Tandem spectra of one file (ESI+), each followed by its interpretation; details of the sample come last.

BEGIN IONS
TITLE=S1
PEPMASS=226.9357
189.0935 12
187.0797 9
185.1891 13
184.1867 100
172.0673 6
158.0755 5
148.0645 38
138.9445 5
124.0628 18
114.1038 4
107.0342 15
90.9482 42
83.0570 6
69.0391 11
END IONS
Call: Reads as inorganic or metal-containing ion. A better scan would help confirm this. tR 733 s.

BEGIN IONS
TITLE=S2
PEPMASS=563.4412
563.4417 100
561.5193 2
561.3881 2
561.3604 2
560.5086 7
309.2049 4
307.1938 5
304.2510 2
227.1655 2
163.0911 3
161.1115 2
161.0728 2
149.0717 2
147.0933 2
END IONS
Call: No formula scored well. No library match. tR 694 s.

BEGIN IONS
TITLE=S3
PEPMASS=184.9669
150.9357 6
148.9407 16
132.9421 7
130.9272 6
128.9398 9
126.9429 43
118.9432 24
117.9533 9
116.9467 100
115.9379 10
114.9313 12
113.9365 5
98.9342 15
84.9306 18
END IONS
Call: Reads as inorganic or metal-containing ion. tR 738 s.

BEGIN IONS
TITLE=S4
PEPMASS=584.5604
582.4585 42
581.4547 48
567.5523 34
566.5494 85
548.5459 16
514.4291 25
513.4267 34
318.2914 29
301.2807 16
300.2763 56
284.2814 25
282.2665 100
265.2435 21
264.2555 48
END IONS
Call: Losses from the precursor: H2O to 566.5494. No formula scored well. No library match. tR 650 s.

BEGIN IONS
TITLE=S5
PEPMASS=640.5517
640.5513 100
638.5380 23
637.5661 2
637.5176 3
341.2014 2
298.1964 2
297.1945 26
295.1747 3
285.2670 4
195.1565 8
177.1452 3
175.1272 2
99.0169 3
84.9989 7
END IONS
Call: No formula scored well. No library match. tR 702 s.

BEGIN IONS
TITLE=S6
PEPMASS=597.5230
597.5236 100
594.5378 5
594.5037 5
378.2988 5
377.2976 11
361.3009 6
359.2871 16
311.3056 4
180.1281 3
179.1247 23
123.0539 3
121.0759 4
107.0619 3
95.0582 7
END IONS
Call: No formula scored well. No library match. tR 674 s.

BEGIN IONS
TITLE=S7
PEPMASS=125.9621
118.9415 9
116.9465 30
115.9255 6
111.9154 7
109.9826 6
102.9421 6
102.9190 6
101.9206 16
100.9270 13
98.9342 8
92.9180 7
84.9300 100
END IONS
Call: Reads as inorganic or metal-containing ion. tR 739 s.

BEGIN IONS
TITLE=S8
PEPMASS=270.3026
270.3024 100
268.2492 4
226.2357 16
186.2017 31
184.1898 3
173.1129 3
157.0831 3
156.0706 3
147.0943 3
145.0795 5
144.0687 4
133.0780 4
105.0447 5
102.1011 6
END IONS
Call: No formula scored well. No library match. tR 676 s.

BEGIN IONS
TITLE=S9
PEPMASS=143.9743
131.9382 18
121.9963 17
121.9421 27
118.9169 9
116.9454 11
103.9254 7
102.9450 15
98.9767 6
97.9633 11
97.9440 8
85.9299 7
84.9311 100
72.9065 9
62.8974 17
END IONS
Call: Reads as inorganic or metal-containing ion. tR 741 s.

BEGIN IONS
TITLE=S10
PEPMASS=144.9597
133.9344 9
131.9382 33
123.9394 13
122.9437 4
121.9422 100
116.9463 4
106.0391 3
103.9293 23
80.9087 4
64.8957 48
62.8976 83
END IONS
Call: Reads as inorganic or metal-containing ion. tR 730 s.

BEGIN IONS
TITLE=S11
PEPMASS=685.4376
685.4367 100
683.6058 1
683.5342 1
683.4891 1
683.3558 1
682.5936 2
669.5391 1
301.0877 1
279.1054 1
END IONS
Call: Ion formula C42H63NaO4P+; adduct and structure open. Another ion of the same compound would help confirm this. tR 658 s.

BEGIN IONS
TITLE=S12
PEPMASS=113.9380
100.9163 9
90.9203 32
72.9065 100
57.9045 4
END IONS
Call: Reads as inorganic or metal-containing ion. tR 748 s.

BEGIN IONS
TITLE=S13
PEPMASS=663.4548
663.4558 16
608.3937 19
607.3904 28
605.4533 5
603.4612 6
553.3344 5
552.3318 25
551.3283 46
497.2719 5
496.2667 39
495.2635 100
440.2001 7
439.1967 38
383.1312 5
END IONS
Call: Ion formula C42H64O4P+; adduct and structure open. A better scan would help confirm this. tR 663 s.

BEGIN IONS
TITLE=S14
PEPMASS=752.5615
689.4972 17
611.5383 10 C41H71O3+
546.2538 5
393.2882 5
392.2849 31
362.2675 24
361.2656 100
307.2876 14
294.3051 10
269.2123 8
203.1617 12
135.0926 6
119.0605 7
95.0576 5
END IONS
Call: Tentatively the lipid PE O-38:5 (C43H78NO7P, [M+H]+). A better scan would help confirm this. tR 731 s.

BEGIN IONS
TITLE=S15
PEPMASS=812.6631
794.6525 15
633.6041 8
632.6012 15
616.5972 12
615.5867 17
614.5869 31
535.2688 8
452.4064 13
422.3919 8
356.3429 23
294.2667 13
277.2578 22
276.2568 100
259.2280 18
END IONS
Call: Tentative composition C47H90NO9+. tR 672 s.

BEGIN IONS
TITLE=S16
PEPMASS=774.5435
774.5439 100 C43H78NNaO7P+ (precursor)
772.5753 36
771.6210 9
732.5057 48
731.5000 97 C41H73NaO7P+
634.5191 15
633.5219 36
611.5408 15 C41H71O3+
463.2210 22 C23H37NaO6P+
307.2890 20
184.0548 17
163.9875 68
120.9410 30
104.0803 9
END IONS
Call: Tentatively the lipid PE O-38:5 (C43H78NO7P, [M+Na]+). Another ion of the same compound would help confirm this. tR 727 s.

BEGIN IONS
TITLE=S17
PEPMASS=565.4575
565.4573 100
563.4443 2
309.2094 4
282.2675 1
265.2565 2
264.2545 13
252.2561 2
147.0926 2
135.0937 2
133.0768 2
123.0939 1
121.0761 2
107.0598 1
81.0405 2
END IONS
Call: Low-mass fragments fit 107.0598 C6H7N2+. No formula scored well. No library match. tR 677 s.

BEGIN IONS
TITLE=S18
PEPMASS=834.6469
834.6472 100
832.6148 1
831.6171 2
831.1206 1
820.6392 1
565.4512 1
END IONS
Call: Tentative composition C47H89NNaO9+. Another ion of the same compound would help confirm this. tR 674 s.

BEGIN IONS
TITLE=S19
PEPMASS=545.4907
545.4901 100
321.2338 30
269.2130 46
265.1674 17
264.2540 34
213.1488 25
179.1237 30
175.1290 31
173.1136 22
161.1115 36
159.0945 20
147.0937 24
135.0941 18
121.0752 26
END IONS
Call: No formula scored well. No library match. tR 678 s.

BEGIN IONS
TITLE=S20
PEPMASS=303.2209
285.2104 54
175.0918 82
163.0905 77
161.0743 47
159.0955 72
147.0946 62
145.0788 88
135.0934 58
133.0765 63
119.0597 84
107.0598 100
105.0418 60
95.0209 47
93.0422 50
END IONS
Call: Losses from the precursor: H2O to 285.2104. No formula scored well. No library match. tR 740 s.

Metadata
Sample origin: Sarcophyton glaucum
Instrument: maXis
Run details: material: soft coral crude extract; extract: dichloromethane-methanol (1:1); strain: S. glaucum clade D; setting: Turtle Cove; method: C18 reverse phase, ESI positive, maXis; latitude and longitude as deposited: 7.08 N, 134.26 E
Data set: Sarcophyton coral samples from Palau
Tags: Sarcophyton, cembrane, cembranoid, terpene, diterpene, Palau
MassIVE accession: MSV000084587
